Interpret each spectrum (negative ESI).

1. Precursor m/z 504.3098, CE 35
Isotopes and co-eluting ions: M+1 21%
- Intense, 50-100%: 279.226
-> Ion formula probably C25H47NO7P-. This scan alone may not settle the call. It comes off at 81.8 min.

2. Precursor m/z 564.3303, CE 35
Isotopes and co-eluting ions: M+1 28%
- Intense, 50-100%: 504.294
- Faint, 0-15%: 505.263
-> Ion formula probably C27H51NO9P-. Another ion of the same compound would help confirm this. Much of the strong signal is not assigned to this ion. It comes off at 80.8 min.

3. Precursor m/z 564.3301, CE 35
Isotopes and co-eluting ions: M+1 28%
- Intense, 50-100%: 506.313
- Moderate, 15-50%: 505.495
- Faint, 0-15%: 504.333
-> Composition C27H51NO9P-; not identified further. This scan alone may not settle the call. Much of the strong signal is not assigned to this ion. It comes off at 80.6 min.

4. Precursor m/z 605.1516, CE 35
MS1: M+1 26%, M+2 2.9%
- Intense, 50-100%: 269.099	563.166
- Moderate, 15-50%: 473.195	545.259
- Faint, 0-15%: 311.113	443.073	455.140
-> Ion formula probably C28H29O15-. This scan alone may not settle the call. Much of the strong signal is not assigned to this ion. It comes off at 80.8 min.

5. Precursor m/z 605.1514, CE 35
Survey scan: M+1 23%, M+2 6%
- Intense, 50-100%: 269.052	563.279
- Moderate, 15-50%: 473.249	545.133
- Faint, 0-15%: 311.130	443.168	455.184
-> Ion formula probably C28H29O15-. It comes off at 80.8 min.

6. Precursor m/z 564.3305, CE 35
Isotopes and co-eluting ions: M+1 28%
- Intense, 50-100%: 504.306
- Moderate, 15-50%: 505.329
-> Ion formula probably C27H51NO9P-. Another ion of the same compound would help confirm this. It comes off at 80.9 min.

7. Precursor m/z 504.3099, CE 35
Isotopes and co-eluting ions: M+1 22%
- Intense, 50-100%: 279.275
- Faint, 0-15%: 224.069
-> Ion formula probably C25H47NO7P-. This scan alone may not settle the call. It comes off at 81.9 min.

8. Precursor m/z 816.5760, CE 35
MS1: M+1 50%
- Intense, 50-100%: 756.517 [C41H75NO9P-]
- Faint, 0-15%: 755.789	770.123
-> Ion formula probably C44H83NO10P-. It comes off at 80.9 min.

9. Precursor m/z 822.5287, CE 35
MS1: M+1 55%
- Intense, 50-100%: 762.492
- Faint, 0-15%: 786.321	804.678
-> Ion formula probably C45H77NO10P-. Much of the strong signal is not assigned to this ion. It comes off at 81.6 min.

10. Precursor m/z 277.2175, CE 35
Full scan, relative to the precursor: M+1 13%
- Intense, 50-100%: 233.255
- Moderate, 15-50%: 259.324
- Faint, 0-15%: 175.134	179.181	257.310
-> Ion formula probably C18H29O2-. This scan alone may not settle the call. Much of the strong signal is not assigned to this ion. It comes off at 81.0 min.

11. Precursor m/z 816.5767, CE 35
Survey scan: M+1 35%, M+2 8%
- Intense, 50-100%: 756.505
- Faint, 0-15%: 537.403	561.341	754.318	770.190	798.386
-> Ion formula probably C44H83NO10P-. Much of the strong signal is not assigned to this ion. It comes off at 81.5 min.

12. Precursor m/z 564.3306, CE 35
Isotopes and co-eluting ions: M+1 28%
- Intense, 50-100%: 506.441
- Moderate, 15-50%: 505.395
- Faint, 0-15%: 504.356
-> Ion formula probably C27H51NO9P-. Much of the strong signal is not assigned to this ion. It comes off at 81.9 min.

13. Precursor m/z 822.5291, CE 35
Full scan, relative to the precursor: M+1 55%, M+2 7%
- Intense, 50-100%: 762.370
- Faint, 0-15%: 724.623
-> Ion formula probably C45H77NO10P-. Much of the strong signal is not assigned to this ion. It comes off at 80.7 min.

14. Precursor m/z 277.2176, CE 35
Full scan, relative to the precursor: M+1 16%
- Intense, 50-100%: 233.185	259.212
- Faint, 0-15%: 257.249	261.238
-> Ion formula probably C18H29O2-. Much of the strong signal is not assigned to this ion. It comes off at 81.0 min.

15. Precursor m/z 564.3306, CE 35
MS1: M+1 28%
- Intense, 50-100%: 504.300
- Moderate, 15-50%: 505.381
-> Ion formula probably C27H51NO9P-. This scan alone may not settle the call. Much of the strong signal is not assigned to this ion. It comes off at 81.8 min.

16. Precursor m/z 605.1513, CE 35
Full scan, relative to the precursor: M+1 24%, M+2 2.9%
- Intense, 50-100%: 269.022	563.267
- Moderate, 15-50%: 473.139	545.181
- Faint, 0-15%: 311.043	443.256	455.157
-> Ion formula probably C28H29O15-. This scan alone may not settle the call. Much of the strong signal is not assigned to this ion. It comes off at 81.7 min.

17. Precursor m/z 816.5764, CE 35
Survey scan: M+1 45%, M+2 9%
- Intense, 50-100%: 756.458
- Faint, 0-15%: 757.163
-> Ion formula probably C44H83NO10P-. Much of the strong signal is not assigned to this ion. It comes off at 80.6 min.

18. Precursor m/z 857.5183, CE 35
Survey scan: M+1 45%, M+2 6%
- Intense, 50-100%: 279.233 [C18H31O2-]	577.339 [C32H49O9-]
- Moderate, 15-50%: 415.213 [C24H31O6-]	595.455 [C42H59O2-]
- Faint, 0-15%: 240.725	243.061	281.329	297.182 [C13H30O5P-]	573.416	579.710	631.204	655.818	663.439	693.454 [C32H70O13P-]	695.772	721.378	795.663
-> Ion formula probably C45H78O13P-. It comes off at 80.7 min.

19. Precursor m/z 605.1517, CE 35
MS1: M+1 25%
- Intense, 50-100%: 269.097 [C20H13O-]	563.157
- Moderate, 15-50%: 473.132 [C20H25O13-]	545.246
- Faint, 0-15%: 311.183	443.200
-> Ion formula probably C28H29O15-. This scan alone may not settle the call. It comes off at 81.8 min.

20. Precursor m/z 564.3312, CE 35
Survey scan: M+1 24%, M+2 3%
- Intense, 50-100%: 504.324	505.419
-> Ion formula probably C27H51NO9P-. This scan alone may not settle the call. It comes off at 81.8 min.

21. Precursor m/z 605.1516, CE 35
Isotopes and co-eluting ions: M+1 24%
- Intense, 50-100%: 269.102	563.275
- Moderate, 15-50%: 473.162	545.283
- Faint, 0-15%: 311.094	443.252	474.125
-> Composition C28H29O15-; not identified further. This scan alone may not settle the call. Much of the strong signal is not assigned to this ion. It comes off at 81.3 min.

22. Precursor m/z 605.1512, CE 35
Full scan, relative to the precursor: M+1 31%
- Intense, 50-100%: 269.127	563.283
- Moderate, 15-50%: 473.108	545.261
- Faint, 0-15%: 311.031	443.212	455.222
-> Composition C28H29O15-; not identified further. This scan alone may not settle the call. Much of the strong signal is not assigned to this ion. It comes off at 81.4 min.

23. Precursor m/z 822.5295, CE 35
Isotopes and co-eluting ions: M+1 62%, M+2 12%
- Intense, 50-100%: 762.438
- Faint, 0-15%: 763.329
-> Ion formula probably C45H77NO10P-. Much of the strong signal is not assigned to this ion. It comes off at 81.6 min.

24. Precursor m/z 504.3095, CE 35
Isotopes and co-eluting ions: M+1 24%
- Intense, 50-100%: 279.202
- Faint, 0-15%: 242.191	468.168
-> Ion formula probably C25H47NO7P-. This scan alone may not settle the call. Much of the strong signal is not assigned to this ion. It comes off at 81.0 min.

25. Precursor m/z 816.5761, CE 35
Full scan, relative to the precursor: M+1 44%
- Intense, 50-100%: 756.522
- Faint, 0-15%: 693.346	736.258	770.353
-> Composition C44H83NO10P-; not identified further. It comes off at 81.6 min.

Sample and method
Listed for the study as a whole: Petroselinum crispum, blank sample
Acquired on: LTQ-FT (Thermo Fisher Scientific)
This injection: treatment: greenhouse grown, 34S labeled; tissue: shoot; cultivar: Paramount
Data set: LC-MS analysis of parsley
